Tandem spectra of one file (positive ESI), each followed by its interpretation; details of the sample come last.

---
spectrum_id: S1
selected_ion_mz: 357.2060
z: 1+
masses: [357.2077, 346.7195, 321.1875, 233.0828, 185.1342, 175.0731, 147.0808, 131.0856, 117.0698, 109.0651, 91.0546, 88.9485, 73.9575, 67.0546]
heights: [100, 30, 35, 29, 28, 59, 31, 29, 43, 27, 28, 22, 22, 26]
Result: Ion formula probably C22H29O4+. Elutes at 271 s.

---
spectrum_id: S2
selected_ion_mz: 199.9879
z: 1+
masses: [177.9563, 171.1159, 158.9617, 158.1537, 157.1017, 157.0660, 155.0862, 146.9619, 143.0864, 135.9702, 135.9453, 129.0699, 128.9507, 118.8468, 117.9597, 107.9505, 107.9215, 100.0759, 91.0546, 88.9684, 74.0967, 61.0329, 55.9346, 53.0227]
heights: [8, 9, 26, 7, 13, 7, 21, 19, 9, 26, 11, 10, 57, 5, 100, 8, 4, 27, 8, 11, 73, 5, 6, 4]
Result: Likely inorganic or metal-containing ion. Elutes at 286 s.

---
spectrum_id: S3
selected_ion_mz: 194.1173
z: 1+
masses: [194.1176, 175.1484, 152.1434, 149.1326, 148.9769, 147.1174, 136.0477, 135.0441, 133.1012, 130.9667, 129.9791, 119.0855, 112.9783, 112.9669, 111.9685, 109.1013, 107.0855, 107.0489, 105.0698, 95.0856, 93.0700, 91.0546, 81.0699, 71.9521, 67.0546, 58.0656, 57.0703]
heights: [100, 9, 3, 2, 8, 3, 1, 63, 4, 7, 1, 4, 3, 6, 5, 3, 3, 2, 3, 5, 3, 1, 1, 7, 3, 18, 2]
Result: Ion C11H16NO2+, likely [M+H]+ of C11H15NO2; structure open. Elutes at 281 s.
Peak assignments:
  m/z 58.0656 C3H8N+
  m/z 67.0546 C5H7+
  m/z 93.0700 C7H9+
  m/z 95.0856 C7H11+ (C4H5NO2 lost)
  m/z 105.0698 C8H9+ (C3H7NO2 lost)
  m/z 107.0855 C8H11+ (C3H5NO2 lost)
  m/z 109.1013 C8H13+ (C3H3NO2 lost)
  m/z 119.0855 C9H11+ (C2H5NO2 lost)
  m/z 133.1012 C10H13+ (CH3NO2 lost)
  m/z 135.0441 C8H7O2+ (C3H9N lost)
  m/z 194.1176 C11H16NO2+ precursor

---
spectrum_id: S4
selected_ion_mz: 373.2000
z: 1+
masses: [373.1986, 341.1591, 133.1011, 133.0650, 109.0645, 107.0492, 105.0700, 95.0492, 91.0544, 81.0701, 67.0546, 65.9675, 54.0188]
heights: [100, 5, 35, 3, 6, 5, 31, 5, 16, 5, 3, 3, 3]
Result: Tentative formulas, best first: C22H29O5+, score 0.67. Assuming C22H29O5+: fragment formulas: 133.1011 C10H13+, 133.0650 C9H9O+, 109.0645 C7H9O+, 107.0492 C7H7O+, 105.0700 C8H9+, 95.0492 C6H7O+, 91.0544 C7H7+, 81.0701 C6H9+, 67.0546 C5H7+. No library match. Elutes at 288 s.

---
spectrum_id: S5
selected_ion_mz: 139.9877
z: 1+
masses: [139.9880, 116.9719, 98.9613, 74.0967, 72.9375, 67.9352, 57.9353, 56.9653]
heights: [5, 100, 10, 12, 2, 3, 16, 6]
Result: Likely inorganic or metal-containing ion. This scan alone may not settle the call. Elutes at 288 s.

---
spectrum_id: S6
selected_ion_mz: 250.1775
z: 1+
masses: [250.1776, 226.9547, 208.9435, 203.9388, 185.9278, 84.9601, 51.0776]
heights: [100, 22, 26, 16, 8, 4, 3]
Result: Composition C13H25NNaO2+; not identified further. This ion alone may not settle the call. Elutes at 276 s.

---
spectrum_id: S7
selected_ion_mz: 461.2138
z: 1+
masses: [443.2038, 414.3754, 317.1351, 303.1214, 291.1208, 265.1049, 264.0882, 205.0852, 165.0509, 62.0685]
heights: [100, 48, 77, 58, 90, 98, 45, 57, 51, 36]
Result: Ion formula probably C23H34NaO8+. Elutes at 282 s.
Peak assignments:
  m/z 205.0852 C12H13O3+
  m/z 265.1049 C12H18NaO5+
  m/z 291.1208 C14H20NaO5+
  m/z 303.1214 C15H20NaO5+
  m/z 317.1351 C16H22NaO5+
  m/z 443.2038 C23H32NaO7+ (H2O lost)

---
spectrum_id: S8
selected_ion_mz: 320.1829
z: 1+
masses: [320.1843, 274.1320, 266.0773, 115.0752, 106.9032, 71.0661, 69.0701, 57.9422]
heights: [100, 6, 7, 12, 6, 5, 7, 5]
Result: Ion C16H27NNaO4+, likely [M+Na]+ of C16H27NO4; structure open. Elutes at 289 s.

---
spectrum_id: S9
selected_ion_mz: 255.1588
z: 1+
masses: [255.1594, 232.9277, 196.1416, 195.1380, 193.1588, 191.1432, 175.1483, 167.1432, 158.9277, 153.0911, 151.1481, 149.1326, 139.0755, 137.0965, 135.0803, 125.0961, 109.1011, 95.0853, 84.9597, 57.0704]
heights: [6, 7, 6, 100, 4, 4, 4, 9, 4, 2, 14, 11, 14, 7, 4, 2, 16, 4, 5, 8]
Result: Ion C14H23O4+, likely [M+H]+ of C14H22O4; structure open. Elutes at 286 s.
Peak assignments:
  m/z 57.0704 C4H9+
  m/z 109.1011 C8H13+
  m/z 135.0803 C9H11O+
  m/z 137.0965 C9H13O+
  m/z 139.0755 C8H11O2+
  m/z 149.1326 C11H17+
  m/z 151.1481 C11H19+
  m/z 167.1432 C11H19O+ (C3H4O3 lost)
  m/z 191.1432 C13H19O+ (CH2O2 + H2O lost)
  m/z 193.1588 C13H21O+ (CH2O3 lost)
  m/z 195.1380 C12H19O2+ (C2H4O2 lost)
  m/z 255.1594 C14H23O4+ precursor

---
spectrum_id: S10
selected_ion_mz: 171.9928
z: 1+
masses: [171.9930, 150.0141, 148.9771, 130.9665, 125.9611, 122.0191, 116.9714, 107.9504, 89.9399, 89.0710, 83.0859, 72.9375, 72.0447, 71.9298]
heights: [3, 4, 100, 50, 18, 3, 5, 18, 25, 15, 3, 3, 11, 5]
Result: Likely inorganic or metal-containing ion. Elutes at 270 s.

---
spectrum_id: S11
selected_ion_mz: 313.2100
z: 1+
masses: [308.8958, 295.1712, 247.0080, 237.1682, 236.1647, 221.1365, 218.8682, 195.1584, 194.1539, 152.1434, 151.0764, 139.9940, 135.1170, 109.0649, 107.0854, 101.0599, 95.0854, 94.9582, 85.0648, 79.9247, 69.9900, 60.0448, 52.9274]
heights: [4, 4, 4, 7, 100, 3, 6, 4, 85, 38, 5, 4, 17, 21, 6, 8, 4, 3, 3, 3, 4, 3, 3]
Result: Small ions: 109.0649 C7H9O+, 107.0854 C8H11+, 101.0599 C5H9O2+. Formula: undetermined. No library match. Elutes at 280 s.

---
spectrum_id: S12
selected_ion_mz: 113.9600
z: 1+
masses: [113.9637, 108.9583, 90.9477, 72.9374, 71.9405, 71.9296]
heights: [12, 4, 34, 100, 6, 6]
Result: Likely inorganic or metal-containing ion. Elutes at 285 s.

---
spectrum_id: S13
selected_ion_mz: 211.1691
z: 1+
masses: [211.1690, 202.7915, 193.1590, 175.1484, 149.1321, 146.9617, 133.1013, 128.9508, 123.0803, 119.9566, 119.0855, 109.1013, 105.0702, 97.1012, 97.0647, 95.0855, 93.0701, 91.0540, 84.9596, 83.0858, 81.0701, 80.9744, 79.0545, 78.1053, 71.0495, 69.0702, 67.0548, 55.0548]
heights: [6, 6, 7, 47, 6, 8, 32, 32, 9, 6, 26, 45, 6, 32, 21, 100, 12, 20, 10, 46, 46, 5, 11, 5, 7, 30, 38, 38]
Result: Likely the lipid FA 13:1;O (C13H24O3, [M+H-H2O]+). Elutes at 282 s.
Peak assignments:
  m/z 55.0548 C4H7+
  m/z 67.0548 C5H7+
  m/z 69.0702 C5H9+
  m/z 71.0495 C4H7O+
  m/z 79.0545 C6H7+
  m/z 81.0701 C6H9+
  m/z 83.0858 C6H11+
  m/z 91.0540 C7H7+
  m/z 93.0701 C7H9+
  m/z 95.0855 C7H11+
  m/z 97.0647 C6H9O+
  m/z 97.1012 C7H13+
  m/z 105.0702 C8H9+
  m/z 109.1013 C8H13+
  m/z 123.0803 C8H11O+ (C5H12O lost)
  m/z 133.1013 C10H13+ (C3H10O2 lost)
  m/z 149.1321 C11H17+ (C2H6O2 lost)
  m/z 175.1484 C13H19+ (2 H2O lost)
  m/z 193.1590 C13H21O+ (H2O lost)
  m/z 211.1690 C13H23O2+ precursor

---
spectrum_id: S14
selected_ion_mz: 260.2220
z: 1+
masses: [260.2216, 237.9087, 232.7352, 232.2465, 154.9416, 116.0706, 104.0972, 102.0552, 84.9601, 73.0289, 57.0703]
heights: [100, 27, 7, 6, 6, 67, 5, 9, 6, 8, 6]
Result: Ion C14H30NO3+, likely [M+H]+ of C14H29NO3; structure open. This scan alone may not settle the call. Elutes at 266 s.
Peak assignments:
  m/z 57.0703 C4H9+
  m/z 73.0289 C3H5O2+
  m/z 102.0552 C4H8NO2+
  m/z 116.0706 C5H10NO2+
  m/z 260.2216 C14H30NO3+ precursor

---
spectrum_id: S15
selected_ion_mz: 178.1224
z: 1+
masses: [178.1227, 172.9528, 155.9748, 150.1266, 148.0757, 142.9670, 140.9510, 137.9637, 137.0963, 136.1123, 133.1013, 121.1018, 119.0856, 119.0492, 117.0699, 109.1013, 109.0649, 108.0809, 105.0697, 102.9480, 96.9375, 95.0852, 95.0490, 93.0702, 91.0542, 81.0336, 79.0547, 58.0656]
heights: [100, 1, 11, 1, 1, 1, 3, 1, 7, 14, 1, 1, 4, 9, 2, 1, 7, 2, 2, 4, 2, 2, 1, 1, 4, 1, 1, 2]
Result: Ion formula probably C11H16NO+. Elutes at 277 s.
Peak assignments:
  m/z 58.0656 C3H8N+
  m/z 79.0547 C6H7+ (C5H9NO lost)
  m/z 81.0336 C5H5O+ (C6H11N lost)
  m/z 91.0542 C7H7+ (C4H9NO lost)
  m/z 93.0702 C7H9+ (C4H7NO lost)
  m/z 95.0490 C6H7O+ (C5H9N lost)
  m/z 95.0852 C7H11+ (C4H5NO lost)
  m/z 105.0697 C8H9+ (C3H7NO lost)
  m/z 108.0809 C7H10N+ (C4H6O lost)
  m/z 109.0649 C7H9O+ (C4H7N lost)
  m/z 109.1013 C8H13+ (C3H3NO lost)
  m/z 117.0699 C9H9+ (C2H7NO lost)
  m/z 119.0492 C8H7O+ (C3H9N lost)
  m/z 119.0856 C9H11+ (C2H5NO lost)
  m/z 121.1018 C9H13+ (C2H3NO lost)
  m/z 133.1013 C10H13+ (CH3NO lost)
  m/z 136.1123 C9H14N+ (C2H2O lost)
  m/z 137.0963 C9H13O+ (C2H3N lost)
  m/z 148.0757 C9H10NO+ (C2H6 lost)
  m/z 178.1227 C11H16NO+ precursor

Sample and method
Organism or sample type: Mus musculus
MS platform: Q Exactive
Preparation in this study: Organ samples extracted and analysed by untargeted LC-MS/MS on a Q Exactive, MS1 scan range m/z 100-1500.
Material: brain
Sex: female
Dataset: ABX 3D Mouse Plates 22-28
